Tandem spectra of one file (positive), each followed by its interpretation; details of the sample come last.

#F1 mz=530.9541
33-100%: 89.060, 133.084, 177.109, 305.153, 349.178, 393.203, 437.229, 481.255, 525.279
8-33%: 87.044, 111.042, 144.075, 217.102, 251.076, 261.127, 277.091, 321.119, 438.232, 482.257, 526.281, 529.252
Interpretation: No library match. No formula scored well. Fragments with one fitting formula: 89.060 C4H9O2+, 87.044 C4H7O2+. Commonly read as 89.060 (polyethylene glycol unit), though other structures fit. Observed at 4.0 min.

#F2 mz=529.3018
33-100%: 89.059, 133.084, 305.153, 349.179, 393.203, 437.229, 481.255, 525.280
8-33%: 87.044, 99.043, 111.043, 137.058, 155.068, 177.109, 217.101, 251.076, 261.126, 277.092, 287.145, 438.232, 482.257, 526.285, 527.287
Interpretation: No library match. No formula scored well. Fragments with one fitting formula: 89.059 C4H9O2+, 87.044 C4H7O2+. Commonly read as 89.059 (polyethylene glycol unit), though other structures fit. Observed at 4.1 min.

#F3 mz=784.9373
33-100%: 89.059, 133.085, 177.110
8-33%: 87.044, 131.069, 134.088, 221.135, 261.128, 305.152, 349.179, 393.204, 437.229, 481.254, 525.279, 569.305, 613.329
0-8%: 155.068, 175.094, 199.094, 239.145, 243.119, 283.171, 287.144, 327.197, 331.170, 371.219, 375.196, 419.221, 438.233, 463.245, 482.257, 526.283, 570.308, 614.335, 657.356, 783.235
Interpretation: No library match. No formula scored well. Fragments with one fitting formula: 89.059 C4H9O2+, 87.044 C4H7O2+. Commonly read as 89.059 (polyethylene glycol unit), though other structures fit. Observed at 4.1 min.

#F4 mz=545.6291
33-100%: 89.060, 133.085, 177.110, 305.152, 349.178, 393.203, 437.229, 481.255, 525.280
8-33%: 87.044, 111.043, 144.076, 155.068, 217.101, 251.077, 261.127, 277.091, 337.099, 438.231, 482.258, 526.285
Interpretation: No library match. No formula scored well. Fragments with one fitting formula: 144.076 C5H10N3O2+, 89.060 C4H9O2+, 87.044 C4H7O2+. Commonly read as 89.060 (polyethylene glycol unit), though other structures fit. Observed at 4.1 min.

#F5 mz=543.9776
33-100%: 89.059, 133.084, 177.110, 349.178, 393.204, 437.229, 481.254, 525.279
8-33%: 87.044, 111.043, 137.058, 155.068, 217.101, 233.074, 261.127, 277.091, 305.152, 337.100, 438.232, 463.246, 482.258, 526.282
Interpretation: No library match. No formula scored well. Fragments with one fitting formula: 89.059 C4H9O2+, 87.044 C4H7O2+. Commonly read as 89.059 (polyethylene glycol unit), though other structures fit. Observed at 4.1 min.

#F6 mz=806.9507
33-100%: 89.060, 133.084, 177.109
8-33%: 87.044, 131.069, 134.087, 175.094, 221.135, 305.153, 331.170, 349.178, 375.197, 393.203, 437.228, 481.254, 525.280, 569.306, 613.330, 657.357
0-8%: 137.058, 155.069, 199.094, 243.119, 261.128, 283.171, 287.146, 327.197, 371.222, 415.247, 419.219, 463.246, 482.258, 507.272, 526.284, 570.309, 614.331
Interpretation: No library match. No formula scored well. Fragments with one fitting formula: 89.060 C4H9O2+, 87.044 C4H7O2+. Commonly read as 89.060 (polyethylene glycol unit), though other structures fit. Observed at 4.1 min.

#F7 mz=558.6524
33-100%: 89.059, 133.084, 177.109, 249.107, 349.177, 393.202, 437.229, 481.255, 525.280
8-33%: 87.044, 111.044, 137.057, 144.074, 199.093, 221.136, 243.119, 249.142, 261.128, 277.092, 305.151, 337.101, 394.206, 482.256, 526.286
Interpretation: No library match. No formula scored well. Fragments with one fitting formula: 89.059 C4H9O2+, 87.044 C4H7O2+. Commonly read as 89.059 (polyethylene glycol unit), though other structures fit. Observed at 4.1 min.

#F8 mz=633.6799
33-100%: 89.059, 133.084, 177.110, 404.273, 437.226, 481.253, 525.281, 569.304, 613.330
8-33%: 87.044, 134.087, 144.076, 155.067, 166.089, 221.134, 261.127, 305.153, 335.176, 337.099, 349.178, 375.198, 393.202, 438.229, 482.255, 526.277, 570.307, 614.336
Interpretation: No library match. No formula scored well. Fragments with one fitting formula: 144.076 C5H10N3O2+, 89.059 C4H9O2+, 87.044 C4H7O2+. Commonly read as 89.059 (polyethylene glycol unit), though other structures fit. Observed at 4.2 min.

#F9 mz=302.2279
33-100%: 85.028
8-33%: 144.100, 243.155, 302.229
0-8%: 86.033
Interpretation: Tentative composition C16H30NO4+. The selected precursor is its M+2 isotope peak. Observed at 4.3 min.

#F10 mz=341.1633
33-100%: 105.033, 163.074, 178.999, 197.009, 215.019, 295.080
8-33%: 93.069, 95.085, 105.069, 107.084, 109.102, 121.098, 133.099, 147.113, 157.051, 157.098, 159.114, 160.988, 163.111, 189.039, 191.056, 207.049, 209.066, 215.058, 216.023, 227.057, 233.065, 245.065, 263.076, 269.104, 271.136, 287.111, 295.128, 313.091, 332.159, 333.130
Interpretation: Tentative composition C18H21N4O3+. The call may need more than this one scan. Observed at 4.6 min.
Ranked candidates for C18H20N4O3 [M+H]+: 25% aurantiomide C, CC(C)C=C1NC(=O)C(CCC(N)=O)n2c1nc1ccccc1c2=O; 75% something else

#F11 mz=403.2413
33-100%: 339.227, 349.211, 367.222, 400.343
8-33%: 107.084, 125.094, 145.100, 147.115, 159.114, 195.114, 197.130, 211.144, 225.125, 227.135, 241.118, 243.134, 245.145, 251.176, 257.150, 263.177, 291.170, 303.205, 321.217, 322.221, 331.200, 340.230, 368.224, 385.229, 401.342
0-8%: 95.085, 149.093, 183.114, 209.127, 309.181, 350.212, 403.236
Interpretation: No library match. No formula scored well. Precursor loses 2 H2O to 367.222, 3 H2O to 349.211, CH2O2 + H2O to 339.227. Observed at 4.7 min.

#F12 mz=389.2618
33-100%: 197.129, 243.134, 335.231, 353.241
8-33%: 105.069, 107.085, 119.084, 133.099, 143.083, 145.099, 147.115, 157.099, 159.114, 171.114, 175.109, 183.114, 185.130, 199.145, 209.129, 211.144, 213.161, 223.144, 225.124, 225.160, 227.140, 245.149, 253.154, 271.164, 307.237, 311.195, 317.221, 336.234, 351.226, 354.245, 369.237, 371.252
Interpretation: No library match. No formula scored well. Precursor loses H2O to 371.252, 2 H2O to 353.241, 3 H2O to 335.231. Observed at 4.9 min.

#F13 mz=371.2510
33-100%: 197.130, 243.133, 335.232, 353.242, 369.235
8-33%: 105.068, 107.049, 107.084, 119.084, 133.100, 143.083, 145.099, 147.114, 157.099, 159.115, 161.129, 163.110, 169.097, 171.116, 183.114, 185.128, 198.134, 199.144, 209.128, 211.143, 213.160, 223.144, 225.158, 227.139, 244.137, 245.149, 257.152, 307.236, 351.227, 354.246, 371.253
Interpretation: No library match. No formula scored well. Precursor loses H2O to 353.242, 2 H2O to 335.232, CH2O2 + H2O to 307.236. Observed at 4.9 min.

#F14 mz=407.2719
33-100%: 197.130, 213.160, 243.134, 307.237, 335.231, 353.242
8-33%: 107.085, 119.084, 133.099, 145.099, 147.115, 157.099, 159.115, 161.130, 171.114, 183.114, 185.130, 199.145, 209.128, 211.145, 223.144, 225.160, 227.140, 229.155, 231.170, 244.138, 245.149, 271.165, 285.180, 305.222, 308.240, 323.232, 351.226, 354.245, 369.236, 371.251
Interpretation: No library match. No formula scored well. Precursor loses 2 H2O to 371.251, 3 H2O to 353.242. Observed at 4.9 min.

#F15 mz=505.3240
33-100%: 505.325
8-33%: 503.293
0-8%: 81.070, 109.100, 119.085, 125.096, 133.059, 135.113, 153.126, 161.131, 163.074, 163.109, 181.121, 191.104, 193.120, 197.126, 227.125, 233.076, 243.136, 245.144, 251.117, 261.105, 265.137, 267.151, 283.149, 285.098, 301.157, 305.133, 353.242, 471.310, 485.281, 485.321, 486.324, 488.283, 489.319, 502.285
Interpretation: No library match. No formula scored well. Precursor loses HF to 485.321. Observed at 5.0 min.

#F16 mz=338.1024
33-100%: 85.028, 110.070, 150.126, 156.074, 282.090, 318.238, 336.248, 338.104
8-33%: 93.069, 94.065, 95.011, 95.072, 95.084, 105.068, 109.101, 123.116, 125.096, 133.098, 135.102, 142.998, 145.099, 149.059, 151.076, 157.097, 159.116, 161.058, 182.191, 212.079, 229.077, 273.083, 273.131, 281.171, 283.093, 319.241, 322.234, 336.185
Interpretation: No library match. No formula scored well. Fragments with one fitting formula: 142.998 C5H3O5+, 135.102 C6H15O3+. Observed at 5.0 min.

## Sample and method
Sample origin: Homo sapiens
Instrument: impact
Sample metadata: method: C18 RP-UHPLC, positive mode, Bruker Maxis Impact; material: Stool
Project: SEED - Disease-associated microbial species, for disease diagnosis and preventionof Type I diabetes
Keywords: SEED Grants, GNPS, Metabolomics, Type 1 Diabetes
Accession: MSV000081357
